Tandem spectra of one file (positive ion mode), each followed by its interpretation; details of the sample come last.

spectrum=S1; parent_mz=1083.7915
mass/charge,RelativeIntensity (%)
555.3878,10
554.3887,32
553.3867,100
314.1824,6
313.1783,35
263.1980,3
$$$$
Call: Tentative composition C60H116NaO10S2+. This ion alone may not settle the call. Some main peaks are unassigned, so the spectrum may be mixed. RT = 531 s

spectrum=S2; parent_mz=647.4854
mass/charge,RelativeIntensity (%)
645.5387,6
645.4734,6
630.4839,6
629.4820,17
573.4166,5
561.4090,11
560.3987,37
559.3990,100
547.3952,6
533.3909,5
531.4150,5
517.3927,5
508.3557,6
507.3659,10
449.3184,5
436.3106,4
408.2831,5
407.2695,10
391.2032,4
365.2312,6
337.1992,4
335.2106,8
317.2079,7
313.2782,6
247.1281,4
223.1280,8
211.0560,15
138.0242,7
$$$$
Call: Tentative composition C37H68NaO7+. This scan alone may not settle the call. RT = 533 s.
Fragment ions: m/z 211.0560 C8H12NaO5+; m/z 223.1280 C11H20NaO3+; m/z 247.1281 C13H20NaO3+; m/z 547.3952 C31H56NaO6+ loss of C6H12O; m/z 559.3990 C32H56NaO6+ loss of C5H12O; m/z 573.4166 C33H58NaO6+ loss of C4H10O

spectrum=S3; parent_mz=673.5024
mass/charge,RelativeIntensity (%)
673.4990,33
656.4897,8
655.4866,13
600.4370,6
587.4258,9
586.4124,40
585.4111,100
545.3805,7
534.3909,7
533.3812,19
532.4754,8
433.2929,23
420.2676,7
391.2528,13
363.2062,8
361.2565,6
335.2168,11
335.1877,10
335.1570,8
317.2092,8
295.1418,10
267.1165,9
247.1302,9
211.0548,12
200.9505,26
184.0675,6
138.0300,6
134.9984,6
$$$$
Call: Tentative composition C39H70NaO7+. This ion alone may not settle the call. RT = 536 s.
Fragment ions: m/z 335.1877 C19H27O5+; m/z 335.2168 C18H32NaO4+; m/z 361.2565 C19H37O6+; m/z 545.3805 C31H54NaO6+ loss of C8H16O; m/z 585.4111 C34H58NaO6+ loss of C5H12O; m/z 655.4866 C39H68NaO6+ loss of H2O; m/z 673.4990 C39H70NaO7+ precursor

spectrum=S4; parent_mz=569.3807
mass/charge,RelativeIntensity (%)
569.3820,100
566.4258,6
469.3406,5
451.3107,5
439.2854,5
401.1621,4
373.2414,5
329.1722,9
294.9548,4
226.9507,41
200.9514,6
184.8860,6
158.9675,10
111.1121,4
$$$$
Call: The ion is C33H54NaO6+. This ion alone may not settle the call. RT = 536 s

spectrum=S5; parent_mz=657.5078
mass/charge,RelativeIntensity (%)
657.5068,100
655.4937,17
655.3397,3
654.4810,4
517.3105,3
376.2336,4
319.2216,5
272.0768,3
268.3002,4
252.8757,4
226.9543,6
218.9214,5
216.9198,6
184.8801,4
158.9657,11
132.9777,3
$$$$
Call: Tentative composition C39H70NaO6+. This scan alone may not settle the call. RT = 538 s

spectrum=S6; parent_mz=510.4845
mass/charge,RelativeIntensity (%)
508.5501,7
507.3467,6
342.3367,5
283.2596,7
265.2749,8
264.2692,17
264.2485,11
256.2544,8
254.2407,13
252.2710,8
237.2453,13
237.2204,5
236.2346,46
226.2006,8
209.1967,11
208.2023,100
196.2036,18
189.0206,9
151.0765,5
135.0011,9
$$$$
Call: The ion is C32H64NO3+. This scan alone may not settle the call. Some main peaks are unassigned, so the spectrum may be mixed. RT = 538 s

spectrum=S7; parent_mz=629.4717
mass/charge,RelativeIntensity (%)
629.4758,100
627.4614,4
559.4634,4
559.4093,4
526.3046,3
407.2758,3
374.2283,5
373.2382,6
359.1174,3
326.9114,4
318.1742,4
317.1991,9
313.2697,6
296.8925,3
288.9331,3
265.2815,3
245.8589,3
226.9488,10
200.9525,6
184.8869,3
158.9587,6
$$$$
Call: The ion is C37H66NaO6+. This scan alone may not settle the call. RT = 542 s

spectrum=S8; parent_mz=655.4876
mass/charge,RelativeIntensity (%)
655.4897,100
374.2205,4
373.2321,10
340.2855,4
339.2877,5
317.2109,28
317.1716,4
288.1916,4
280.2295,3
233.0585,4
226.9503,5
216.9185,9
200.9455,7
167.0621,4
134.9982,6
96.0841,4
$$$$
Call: Tentative composition C39H68NaO6+. RT = 546 s.
Fragment ions: m/z 373.2321 C21H34NaO4+; m/z 655.4897 C39H68NaO6+ precursor

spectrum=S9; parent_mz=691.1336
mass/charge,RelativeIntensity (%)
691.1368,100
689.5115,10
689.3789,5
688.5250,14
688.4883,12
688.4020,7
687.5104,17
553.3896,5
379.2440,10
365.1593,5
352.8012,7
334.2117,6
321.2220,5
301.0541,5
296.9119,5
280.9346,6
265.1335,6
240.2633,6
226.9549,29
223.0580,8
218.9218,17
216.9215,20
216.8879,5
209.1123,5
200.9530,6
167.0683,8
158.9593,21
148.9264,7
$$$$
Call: Likely inorganic or metal-containing ion. This scan alone may not settle the call. RT = 547 s

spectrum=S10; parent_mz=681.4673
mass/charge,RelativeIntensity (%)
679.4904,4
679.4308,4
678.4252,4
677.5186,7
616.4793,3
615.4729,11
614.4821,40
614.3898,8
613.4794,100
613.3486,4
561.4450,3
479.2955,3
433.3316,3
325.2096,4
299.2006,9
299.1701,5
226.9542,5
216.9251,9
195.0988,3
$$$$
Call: Tentative composition C40H66NaO7+. This ion alone may not settle the call. RT = 569 s

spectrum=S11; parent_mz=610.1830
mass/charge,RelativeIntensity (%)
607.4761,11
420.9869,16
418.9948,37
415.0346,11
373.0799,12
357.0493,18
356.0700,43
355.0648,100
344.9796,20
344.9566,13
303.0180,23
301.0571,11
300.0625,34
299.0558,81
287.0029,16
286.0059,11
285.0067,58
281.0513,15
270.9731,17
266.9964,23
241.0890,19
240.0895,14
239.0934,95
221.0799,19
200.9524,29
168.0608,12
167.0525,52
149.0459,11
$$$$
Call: Likely siloxane background ion. This scan alone may not settle the call. RT = 585 s

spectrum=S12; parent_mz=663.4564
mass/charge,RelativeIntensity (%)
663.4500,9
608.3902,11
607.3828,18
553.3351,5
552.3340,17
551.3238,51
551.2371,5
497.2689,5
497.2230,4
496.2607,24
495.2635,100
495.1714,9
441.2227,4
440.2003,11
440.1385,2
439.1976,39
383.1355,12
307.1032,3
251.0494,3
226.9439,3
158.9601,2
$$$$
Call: [M+H]+ of C42H63O4P, probably Tris(2,4-di-tert-butylphenyl)phosphate, CC(C)(C)c1ccc(OP(=O)(Oc2ccc(C(C)(C)C)cc2C(C)(C)C)Oc2ccc(C(C)(C)C)cc2C(C)(C)C)c(C(C)(C)C)c1. Class: Organic phosphoric acids and derivatives. RT = 588 s.
Candidates for C42H63O4P [M+H]+, with the chance of each: 83% Tris(2,4-di-tert-butylphenyl)phosphate, CC(C)(C)c1ccc(OP(=O)(Oc2ccc(C(C)(C)C)cc2C(C)(C)C)Oc2ccc(C(C)(C)C)cc2C(C)(C)C)c(C(C)(C)C)c1; 17% not listed
Fragment ions: m/z 495.2635 C30H40O4P+ loss of C12H24; m/z 551.3238 C34H48O4P+ loss of C8H16; m/z 663.4500 C42H64O4P+ precursor

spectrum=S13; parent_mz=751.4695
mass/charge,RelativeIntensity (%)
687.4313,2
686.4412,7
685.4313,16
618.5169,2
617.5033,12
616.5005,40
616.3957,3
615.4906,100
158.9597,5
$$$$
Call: Tentative composition C40H73KO8P+. This ion alone may not settle the call. RT = 590 s.
Fragment ions: m/z 158.9597 C3H5KO3P+; m/z 685.4313 C39H67KO5P+ loss of CH6O3

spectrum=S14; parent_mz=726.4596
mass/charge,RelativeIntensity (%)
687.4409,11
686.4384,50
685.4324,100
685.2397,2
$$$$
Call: Formula candidates: C35H68NO14+, score 0.13. RT = 591 s

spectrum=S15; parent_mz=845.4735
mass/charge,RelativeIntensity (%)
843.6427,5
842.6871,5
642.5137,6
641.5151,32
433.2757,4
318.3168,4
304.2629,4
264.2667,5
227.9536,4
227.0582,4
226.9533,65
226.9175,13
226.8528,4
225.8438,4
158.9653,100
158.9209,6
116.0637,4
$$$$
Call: Tentative composition C45H75KO10P+. This ion alone may not settle the call. Some main peaks are unassigned, so the spectrum may be mixed. RT = 597 s

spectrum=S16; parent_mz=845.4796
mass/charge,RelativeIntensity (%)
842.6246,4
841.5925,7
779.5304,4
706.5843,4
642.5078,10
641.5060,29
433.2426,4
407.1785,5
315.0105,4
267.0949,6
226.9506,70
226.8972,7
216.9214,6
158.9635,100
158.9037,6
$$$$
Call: Tentative composition C45H75KO10P+. This ion alone may not settle the call. Some main peaks are unassigned, so the spectrum may be mixed. RT = 598 s

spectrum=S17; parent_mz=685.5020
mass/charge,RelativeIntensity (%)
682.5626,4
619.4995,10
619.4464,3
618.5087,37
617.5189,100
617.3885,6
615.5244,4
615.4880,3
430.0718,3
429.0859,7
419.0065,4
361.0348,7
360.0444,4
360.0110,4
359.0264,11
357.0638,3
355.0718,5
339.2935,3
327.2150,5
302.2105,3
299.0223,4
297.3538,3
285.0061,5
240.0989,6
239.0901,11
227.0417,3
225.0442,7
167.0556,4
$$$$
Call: Likely inorganic or metal-containing ion. This scan alone may not settle the call. RT = 618 s

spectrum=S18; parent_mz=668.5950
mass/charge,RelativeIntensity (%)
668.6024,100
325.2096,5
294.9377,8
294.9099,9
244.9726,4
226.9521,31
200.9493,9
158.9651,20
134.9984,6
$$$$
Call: Likely inorganic or metal-containing ion. RT = 638 s

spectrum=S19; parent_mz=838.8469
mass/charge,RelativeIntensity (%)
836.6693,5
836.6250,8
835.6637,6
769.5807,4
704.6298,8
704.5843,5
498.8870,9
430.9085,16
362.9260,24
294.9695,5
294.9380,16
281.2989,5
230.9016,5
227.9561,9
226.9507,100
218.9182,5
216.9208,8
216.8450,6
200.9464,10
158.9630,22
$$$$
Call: Probably not a sample metabolite as such: salt cluster ion, C12H8O20F6Na11+. RT = 648 s

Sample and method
Source given for the study: animalia
Acquired on: maXis
Preparation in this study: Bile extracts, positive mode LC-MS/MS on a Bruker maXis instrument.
Method: positive mode LC-MS/MS, maXis
Material: bile
Project: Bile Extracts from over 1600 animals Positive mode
